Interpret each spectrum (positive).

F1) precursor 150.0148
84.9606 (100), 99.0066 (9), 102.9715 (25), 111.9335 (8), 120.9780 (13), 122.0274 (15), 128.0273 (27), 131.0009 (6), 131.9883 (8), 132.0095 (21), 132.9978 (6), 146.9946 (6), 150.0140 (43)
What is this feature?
Reads as inorganic or metal-containing ion. Retention 132 s.

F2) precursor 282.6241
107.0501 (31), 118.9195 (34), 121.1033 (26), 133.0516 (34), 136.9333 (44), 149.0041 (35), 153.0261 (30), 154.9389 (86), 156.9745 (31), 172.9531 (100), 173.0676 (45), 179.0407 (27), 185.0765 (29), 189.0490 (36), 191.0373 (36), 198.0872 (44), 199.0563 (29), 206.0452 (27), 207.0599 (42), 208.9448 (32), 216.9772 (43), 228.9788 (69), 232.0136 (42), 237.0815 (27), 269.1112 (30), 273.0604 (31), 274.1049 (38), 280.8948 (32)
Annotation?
Formula: undetermined. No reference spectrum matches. Retention 476 s.

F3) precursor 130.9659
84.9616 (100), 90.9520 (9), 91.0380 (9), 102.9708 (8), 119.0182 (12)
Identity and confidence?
Mass differences fit CH2O2 to 84.9616. Formula: undetermined. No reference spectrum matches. Retention 129 s.

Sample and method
Source: Mus musculus
Instrument: maXis
Study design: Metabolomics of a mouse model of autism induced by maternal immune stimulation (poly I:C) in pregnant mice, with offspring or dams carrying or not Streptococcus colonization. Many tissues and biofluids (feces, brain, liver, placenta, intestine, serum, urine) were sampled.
Material: placenta
Study: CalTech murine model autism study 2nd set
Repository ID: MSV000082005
